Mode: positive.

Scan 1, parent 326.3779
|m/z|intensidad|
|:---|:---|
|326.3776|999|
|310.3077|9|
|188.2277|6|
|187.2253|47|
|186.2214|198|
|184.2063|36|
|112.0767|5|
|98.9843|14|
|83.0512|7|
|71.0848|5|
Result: Likely Didecyl-dimethylammonium, CCCCCCCCCC[N+](C)(C)CCCCCCCCCC or a close isomer (C22H48N, [M]+). Confidence 0.81. tR 405 s.
Candidates for C22H48N [M]+, with the chance of each: Didecyl-dimethylammonium, CCCCCCCCCC[N+](C)(C)CCCCCCCCCC 81%; not listed 19%
Peak assignments: 184.2063 = C12H26N+; 186.2214 = C12H28N+; 326.3776 = C22H48N+ precursor

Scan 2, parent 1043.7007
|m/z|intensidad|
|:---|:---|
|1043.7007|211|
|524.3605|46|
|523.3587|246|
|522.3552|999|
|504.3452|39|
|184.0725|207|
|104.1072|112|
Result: Ion formula C52H105N2O14P2+; adduct and structure open. Some main peaks are unassigned, so the spectrum may be mixed. tR 409 s.

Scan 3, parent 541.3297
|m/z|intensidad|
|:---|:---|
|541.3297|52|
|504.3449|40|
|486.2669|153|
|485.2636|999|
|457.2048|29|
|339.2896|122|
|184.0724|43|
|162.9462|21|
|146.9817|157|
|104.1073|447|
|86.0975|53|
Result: No annotation. tR 407 s.

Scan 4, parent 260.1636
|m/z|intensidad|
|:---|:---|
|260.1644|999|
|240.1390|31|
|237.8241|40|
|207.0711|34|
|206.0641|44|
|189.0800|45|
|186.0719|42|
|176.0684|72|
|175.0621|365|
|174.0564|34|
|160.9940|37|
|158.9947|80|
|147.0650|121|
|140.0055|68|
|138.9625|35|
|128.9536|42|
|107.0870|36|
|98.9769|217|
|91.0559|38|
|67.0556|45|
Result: Ion C16H22NO2+, likely [M+H]+ of C16H21NO2; structure open. tR 383 s.

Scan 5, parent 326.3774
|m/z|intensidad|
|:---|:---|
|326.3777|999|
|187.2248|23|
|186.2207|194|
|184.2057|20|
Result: Likely Didecyl-dimethylammonium, CCCCCCCCCC[N+](C)(C)CCCCCCCCCC or a close isomer (C22H48N, [M]+). Confidence 0.81. tR 408 s.
Candidates for C22H48N [M]+, with the chance of each: Didecyl-dimethylammonium, CCCCCCCCCC[N+](C)(C)CCCCCCCCCC 81%; not listed 19%
Peak assignments: 184.2057 = C12H26N+; 186.2207 = C12H28N+; 326.3777 = C22H48N+ precursor

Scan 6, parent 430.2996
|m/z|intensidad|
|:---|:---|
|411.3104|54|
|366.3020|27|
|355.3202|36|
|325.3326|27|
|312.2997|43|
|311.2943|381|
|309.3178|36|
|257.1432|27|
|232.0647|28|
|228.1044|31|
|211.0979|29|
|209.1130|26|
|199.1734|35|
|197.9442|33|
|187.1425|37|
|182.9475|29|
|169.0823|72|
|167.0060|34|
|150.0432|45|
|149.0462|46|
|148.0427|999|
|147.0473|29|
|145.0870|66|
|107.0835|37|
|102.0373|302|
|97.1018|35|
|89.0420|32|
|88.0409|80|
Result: Best ion formula, uncertain: C23H44NO4S+. This scan alone may not settle the call. Confidence 0.64. tR 443 s.
Peak assignments: 102.0373 = C4H8NS+; 145.0870 = C7H13O3+; 148.0427 = C5H10NO2S+; 311.2943 = C20H39O2+

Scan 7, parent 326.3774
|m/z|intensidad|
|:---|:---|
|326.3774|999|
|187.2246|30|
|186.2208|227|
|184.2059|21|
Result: Likely Didecyl-dimethylammonium, CCCCCCCCCC[N+](C)(C)CCCCCCCCCC or a close isomer (C22H48N, [M]+). Confidence 0.81. tR 416 s.
Candidates for C22H48N [M]+, with the chance of each: Didecyl-dimethylammonium, CCCCCCCCCC[N+](C)(C)CCCCCCCCCC 81%; not listed 19%
Peak assignments: 184.2059 = C12H26N+; 186.2208 = C12H28N+; 326.3774 = C22H48N+ precursor

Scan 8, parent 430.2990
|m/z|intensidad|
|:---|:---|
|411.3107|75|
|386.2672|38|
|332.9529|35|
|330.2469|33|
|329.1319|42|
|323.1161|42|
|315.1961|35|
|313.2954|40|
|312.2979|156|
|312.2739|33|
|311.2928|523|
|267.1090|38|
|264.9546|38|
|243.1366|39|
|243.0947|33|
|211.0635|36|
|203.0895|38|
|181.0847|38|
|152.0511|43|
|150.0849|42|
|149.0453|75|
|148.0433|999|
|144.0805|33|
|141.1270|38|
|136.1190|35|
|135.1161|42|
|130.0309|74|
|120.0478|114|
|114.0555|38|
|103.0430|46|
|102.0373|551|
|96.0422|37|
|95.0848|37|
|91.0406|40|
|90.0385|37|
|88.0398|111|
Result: Best ion formula, uncertain: C23H44NO4S+. This scan alone may not settle the call. Confidence 0.55. tR 441 s.
Peak assignments: 88.0398 = C3H6NO2+; 102.0373 = C4H8NS+; 120.0478 = C4H10NOS+; 130.0309 = C5H8NOS+; 135.1161 = C10H15+; 148.0433 = C5H10NO2S+; 311.2928 = C20H39O2+

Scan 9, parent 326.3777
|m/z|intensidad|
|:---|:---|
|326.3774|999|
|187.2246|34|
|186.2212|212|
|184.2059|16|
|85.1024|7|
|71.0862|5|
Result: Likely Didecyl-dimethylammonium, CCCCCCCCCC[N+](C)(C)CCCCCCCCCC or a close isomer (C22H48N, [M]+). Confidence 0.81. tR 407 s.
Candidates for C22H48N [M]+, with the chance of each: Didecyl-dimethylammonium, CCCCCCCCCC[N+](C)(C)CCCCCCCCCC 81%; not listed 19%
Peak assignments: 184.2059 = C12H26N+; 186.2212 = C12H28N+; 326.3774 = C22H48N+ precursor

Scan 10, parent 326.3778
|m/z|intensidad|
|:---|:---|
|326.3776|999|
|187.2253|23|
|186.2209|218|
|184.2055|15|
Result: Likely Didecyl-dimethylammonium, CCCCCCCCCC[N+](C)(C)CCCCCCCCCC or a close isomer (C22H48N, [M]+). Confidence 0.81. tR 415 s.
Candidates for C22H48N [M]+, with the chance of each: Didecyl-dimethylammonium, CCCCCCCCCC[N+](C)(C)CCCCCCCCCC 81%; not listed 19%
Peak assignments: 184.2055 = C12H26N+; 186.2209 = C12H28N+; 326.3776 = C22H48N+ precursor

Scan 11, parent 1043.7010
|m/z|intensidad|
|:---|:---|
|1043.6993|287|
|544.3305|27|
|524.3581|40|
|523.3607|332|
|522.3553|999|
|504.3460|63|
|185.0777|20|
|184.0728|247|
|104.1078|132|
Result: Ion formula C52H105N2O14P2+; adduct and structure open. Some main peaks are unassigned, so the spectrum may be mixed. tR 410 s.

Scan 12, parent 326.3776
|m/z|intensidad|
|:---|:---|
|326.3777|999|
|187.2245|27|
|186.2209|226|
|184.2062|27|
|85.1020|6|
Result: Likely Didecyl-dimethylammonium, CCCCCCCCCC[N+](C)(C)CCCCCCCCCC or a close isomer (C22H48N, [M]+). Confidence 0.81. tR 418 s.
Candidates for C22H48N [M]+, with the chance of each: Didecyl-dimethylammonium, CCCCCCCCCC[N+](C)(C)CCCCCCCCCC 81%; not listed 19%
Peak assignments: 184.2062 = C12H26N+; 186.2209 = C12H28N+; 326.3777 = C22H48N+ precursor

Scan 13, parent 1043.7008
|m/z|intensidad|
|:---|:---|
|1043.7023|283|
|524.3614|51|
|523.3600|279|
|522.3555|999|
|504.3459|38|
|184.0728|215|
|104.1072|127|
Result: Ion formula C52H105N2O14P2+; adduct and structure open. Some main peaks are unassigned, so the spectrum may be mixed. tR 407 s.

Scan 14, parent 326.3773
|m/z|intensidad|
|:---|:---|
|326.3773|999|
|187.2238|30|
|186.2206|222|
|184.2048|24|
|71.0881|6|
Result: Likely Didecyl-dimethylammonium, CCCCCCCCCC[N+](C)(C)CCCCCCCCCC or a close isomer (C22H48N, [M]+). Confidence 0.81. tR 434 s.
Candidates for C22H48N [M]+, with the chance of each: Didecyl-dimethylammonium, CCCCCCCCCC[N+](C)(C)CCCCCCCCCC 81%; not listed 19%
Peak assignments: 184.2048 = C12H26N+; 186.2206 = C12H28N+; 326.3773 = C22H48N+ precursor

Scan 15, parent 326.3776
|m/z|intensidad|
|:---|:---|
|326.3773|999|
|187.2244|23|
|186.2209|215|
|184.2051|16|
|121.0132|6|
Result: Likely Didecyl-dimethylammonium, CCCCCCCCCC[N+](C)(C)CCCCCCCCCC or a close isomer (C22H48N, [M]+). Confidence 0.81. tR 433 s.
Candidates for C22H48N [M]+, with the chance of each: Didecyl-dimethylammonium, CCCCCCCCCC[N+](C)(C)CCCCCCCCCC 81%; not listed 19%
Peak assignments: 184.2051 = C12H26N+; 186.2209 = C12H28N+; 326.3773 = C22H48N+ precursor

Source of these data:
MS platform: impact
Study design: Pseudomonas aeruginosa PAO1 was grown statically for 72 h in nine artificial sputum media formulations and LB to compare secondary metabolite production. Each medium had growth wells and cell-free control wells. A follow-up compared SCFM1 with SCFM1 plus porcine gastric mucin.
Sample: time: 72 h; medium: SCFM2 artificial sputum medium; setting: static 24-well plate, 37 C; run type: medium control
Title: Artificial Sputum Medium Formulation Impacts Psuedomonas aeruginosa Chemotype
